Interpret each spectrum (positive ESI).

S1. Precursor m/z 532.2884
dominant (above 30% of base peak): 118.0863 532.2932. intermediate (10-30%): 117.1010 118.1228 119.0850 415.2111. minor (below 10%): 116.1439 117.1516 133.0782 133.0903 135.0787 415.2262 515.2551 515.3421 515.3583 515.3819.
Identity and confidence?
Small ions: 119.0850 C9H11+, 118.1228 C6H16NO+, 118.0863 C5H12NO2+, 116.1439 C7H18N+. Eluted at 36 s.

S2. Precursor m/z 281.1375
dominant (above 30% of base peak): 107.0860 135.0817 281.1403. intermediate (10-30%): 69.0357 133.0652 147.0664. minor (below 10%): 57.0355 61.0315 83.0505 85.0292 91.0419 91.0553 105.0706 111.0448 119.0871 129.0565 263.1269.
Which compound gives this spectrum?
The ion is C15H21O5+. Eluted at 42 s.

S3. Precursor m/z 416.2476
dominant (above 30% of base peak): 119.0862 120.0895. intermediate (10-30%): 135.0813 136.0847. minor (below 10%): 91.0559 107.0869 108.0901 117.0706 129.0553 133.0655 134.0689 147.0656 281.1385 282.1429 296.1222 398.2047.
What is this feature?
Small ions: 135.0813 C9H11O+, 119.0862 C9H11+. Eluted at 42 s.

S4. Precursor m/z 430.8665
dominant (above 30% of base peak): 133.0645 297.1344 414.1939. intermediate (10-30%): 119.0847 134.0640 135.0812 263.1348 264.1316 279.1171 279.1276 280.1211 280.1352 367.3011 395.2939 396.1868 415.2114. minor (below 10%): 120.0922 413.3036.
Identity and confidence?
Small ions: 135.0812 C9H11O+. Eluted at 43 s.

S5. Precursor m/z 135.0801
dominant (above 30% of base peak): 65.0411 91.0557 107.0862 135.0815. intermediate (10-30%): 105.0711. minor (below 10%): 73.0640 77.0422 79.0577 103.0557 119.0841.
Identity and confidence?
Tentative composition C9H11O+. The call may need more than this one scan. Eluted at 45 s.

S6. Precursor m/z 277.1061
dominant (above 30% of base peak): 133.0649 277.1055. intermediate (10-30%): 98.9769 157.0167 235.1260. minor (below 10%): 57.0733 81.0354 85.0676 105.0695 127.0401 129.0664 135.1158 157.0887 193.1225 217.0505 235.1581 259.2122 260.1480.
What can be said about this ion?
Small ions: 127.0401 C6H7O3+, 105.0695 C8H9+. Eluted at 45 s.

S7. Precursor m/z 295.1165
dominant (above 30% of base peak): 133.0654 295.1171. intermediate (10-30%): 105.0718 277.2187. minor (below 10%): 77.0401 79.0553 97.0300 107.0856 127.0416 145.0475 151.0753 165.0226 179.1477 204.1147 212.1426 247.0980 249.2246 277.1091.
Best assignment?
Ranked ion formulas (unconfirmed): C15H19O6+ (47% of fragment height). Top candidate: [M+H]+ of C15H18O6. Under C15H19O6+: peaks explained: 277.1091 C15H17O5+, 151.0753 C9H11O2+, 133.0654 C9H9O+, 107.0856 C8H11+. Precursor loses C6H10O5 to 133.0654. Eluted at 46 s.

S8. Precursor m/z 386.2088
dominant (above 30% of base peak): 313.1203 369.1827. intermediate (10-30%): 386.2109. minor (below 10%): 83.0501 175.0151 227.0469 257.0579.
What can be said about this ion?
Tentative composition C19H33NO5P+. Estimated probability 0.57. Eluted at 46 s.
Peak assignments: m/z 386.2109 precursor | m/z 369.1827 C19H30O5P+ (loss of NH3) | m/z 313.1203 C15H22O5P+ (loss of C4H11N) | m/z 257.0579 C11H14O5P+ | m/z 175.0151 C6H8O4P+ | m/z 83.0501 C5H7O+

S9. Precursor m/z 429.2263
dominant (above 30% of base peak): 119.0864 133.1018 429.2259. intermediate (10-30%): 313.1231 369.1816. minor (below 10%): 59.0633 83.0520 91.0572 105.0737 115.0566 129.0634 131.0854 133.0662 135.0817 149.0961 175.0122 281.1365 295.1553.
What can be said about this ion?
C25H33O6+; most likely C25H32O6 as [M+H]+. No structure assigned. Estimated probability 0.72. Eluted at 48 s.
Peak assignments: m/z 429.2259 precursor | m/z 313.1231 C22H17O2+ | m/z 149.0961 C10H13O+ | m/z 133.1018 C10H13+ | m/z 131.0854 C10H11+ | m/z 119.0864 C9H11+
Ranked candidates for C25H32O6 [M+H]+: Cc1ccc(C2OC3COC(c4ccc(C(C)C)cc4)OC3C(C(O)CO)O2)cc1C (12%) | Cc1ccc(C2OCC3OC(c4ccc(C(C)C)cc4)OC(C(O)CO)C3O2)cc1C (6%) | something else (82%)

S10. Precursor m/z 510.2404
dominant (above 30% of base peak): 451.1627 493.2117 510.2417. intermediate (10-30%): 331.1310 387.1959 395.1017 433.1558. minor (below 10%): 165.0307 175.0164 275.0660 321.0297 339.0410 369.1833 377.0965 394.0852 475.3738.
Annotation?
Tentative composition C22H42NO8P2+. A better scan would help confirm this. Estimated probability 0.69. Eluted at 48 s.
Peak assignments: m/z 510.2417 precursor | m/z 493.2117 C22H39O8P2+ (loss of NH3) | m/z 451.1627 C19H33O8P2+ (loss of C3H9N) | m/z 433.1558 C19H31O7P2+ (loss of C3H11NO) | m/z 395.1017 C15H25O8P2+

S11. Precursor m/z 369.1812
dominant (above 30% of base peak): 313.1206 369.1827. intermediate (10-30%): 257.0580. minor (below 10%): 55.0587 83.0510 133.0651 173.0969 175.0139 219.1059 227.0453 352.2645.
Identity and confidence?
Tentative composition C21H25N2O4+. Estimated probability 0.73. Eluted at 50 s.
Peak assignments: m/z 369.1827 precursor | m/z 313.1206 C17H17N2O4+ (loss of C4H8) | m/z 173.0969 C12H13O+ | m/z 133.0651 C9H9O+

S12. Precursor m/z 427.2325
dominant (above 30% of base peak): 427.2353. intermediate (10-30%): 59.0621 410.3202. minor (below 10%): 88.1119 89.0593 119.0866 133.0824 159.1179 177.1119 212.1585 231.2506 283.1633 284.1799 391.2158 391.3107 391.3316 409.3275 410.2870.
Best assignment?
Small ions: 159.1179 C12H15+, 119.0866 C9H11+, 89.0593 C4H9O2+. Eluted at 50 s.

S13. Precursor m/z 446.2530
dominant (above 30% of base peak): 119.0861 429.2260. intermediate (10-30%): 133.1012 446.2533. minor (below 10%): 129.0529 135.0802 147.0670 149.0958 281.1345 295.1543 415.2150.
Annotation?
Tentative composition C25H36NO6+. Another ion of the same compound would help confirm this. Estimated probability 0.65. Eluted at 51 s.
Peak assignments: m/z 446.2533 precursor | m/z 429.2260 C25H33O6+ (loss of NH3) | m/z 295.1543 C16H23O5+ | m/z 149.0958 C10H13O+ | m/z 135.0802 C9H11O+ | m/z 133.1012 C10H13+ | m/z 119.0861 C9H11+

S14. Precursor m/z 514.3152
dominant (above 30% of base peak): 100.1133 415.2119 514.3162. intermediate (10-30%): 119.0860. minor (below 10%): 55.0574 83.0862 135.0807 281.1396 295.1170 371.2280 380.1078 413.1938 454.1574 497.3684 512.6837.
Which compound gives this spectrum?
Small ions: 119.0860 C9H11+, 83.0862 C6H11+. Eluted at 51 s.

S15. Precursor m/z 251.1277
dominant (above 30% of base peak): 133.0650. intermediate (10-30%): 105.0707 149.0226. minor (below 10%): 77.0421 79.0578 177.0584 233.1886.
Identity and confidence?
C14H19O4+; most likely C14H18O4 as [M+H]+. No structure assigned. Class: Benzene and substituted derivatives. Estimated probability 0.81. Eluted at 52 s.
Peak assignments: m/z 133.0650 C9H9O+ | m/z 105.0707 C8H9+

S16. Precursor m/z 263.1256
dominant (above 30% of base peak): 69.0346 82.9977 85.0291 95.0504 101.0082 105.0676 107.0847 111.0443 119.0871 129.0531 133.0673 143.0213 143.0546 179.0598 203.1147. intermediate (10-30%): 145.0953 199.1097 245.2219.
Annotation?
Precursor loses CH2O2 + H2O to 199.1097. Small ions: 85.0291 C4H5O2+. Eluted at 57 s.

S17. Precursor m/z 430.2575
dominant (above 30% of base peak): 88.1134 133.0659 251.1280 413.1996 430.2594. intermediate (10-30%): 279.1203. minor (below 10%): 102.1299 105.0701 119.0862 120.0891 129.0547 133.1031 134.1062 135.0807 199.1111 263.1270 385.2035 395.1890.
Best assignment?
Small ions: 119.0862 C9H11+, 105.0701 C8H9+. Eluted at 58 s.

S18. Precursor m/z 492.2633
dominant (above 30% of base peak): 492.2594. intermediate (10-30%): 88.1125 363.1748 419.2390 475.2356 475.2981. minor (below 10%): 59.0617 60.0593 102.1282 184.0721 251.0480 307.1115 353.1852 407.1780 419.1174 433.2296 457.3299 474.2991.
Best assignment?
Small ions: 102.1282 C6H16N+, 88.1125 C5H14N+. Eluted at 59 s.

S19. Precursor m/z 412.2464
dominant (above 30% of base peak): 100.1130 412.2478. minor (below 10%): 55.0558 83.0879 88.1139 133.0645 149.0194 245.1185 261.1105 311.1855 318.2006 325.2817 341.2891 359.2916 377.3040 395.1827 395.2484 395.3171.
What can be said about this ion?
Ranked ion formulas (unconfirmed): C25H34NO4+ (35% of fragment height). Small ions: 100.1130 C6H14N+. Eluted at 61 s.

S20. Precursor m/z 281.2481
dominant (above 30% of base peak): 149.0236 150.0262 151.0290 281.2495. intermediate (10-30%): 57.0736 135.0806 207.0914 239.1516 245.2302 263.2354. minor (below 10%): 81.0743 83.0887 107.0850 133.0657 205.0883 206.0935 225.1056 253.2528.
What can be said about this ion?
Tentative composition C18H33O2+. A better scan would help confirm this. Much of the strong signal is not assigned to this ion. Eluted at 62 s.

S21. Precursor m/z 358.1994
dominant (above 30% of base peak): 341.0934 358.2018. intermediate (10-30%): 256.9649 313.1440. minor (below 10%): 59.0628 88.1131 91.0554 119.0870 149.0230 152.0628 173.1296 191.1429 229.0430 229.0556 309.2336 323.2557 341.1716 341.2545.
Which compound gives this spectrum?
Precursor loses C2H7N to 313.1440. Small ions: 88.1131 C5H14N+. Eluted at 63 s.

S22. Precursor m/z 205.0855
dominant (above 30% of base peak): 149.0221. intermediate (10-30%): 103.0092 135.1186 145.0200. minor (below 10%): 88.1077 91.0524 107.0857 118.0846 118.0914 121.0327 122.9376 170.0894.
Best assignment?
The ion is C12H13O3+. A better scan would help confirm this. Eluted at 65 s.

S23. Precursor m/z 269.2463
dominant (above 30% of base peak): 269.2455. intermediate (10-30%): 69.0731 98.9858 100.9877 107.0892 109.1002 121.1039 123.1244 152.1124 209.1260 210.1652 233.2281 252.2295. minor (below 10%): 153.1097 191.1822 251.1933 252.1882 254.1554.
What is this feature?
No confident match or formula. Eluted at 66 s.

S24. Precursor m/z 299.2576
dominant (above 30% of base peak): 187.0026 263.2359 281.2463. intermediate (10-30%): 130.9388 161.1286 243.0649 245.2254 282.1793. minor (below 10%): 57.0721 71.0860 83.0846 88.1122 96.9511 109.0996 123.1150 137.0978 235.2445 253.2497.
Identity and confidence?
Small ions: 88.1122 C5H14N+, 71.0860 C5H11+. Eluted at 66 s.

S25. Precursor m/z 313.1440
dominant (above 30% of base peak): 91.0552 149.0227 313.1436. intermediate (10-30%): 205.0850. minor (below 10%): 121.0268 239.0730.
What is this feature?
[M+H]+ of C19H20O4; probably Benzyl butyl phthalate, CCCCOC(=O)c1ccccc1C(=O)OCc1ccccc1 or a near isomer. Class: Benzene and substituted derivatives. Estimated probability 0.81. Eluted at 66 s.
Peak assignments: m/z 313.1436 precursor | m/z 149.0227 C8H5O3+ | m/z 91.0552 C7H7+
Ranked candidates for C19H20O4 [M+H]+: Benzyl butyl phthalate, CCCCOC(=O)c1ccccc1C(=O)OCc1ccccc1 (45%) | something else (55%)

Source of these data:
Source: Homo sapiens
Sample metadata: material: plasma; treatment: rest; method: reversed-phase LC-MS, positive mode, QTOF; clinical group: scleroderma, high risk, borderline pulmonary pressures
Dataset: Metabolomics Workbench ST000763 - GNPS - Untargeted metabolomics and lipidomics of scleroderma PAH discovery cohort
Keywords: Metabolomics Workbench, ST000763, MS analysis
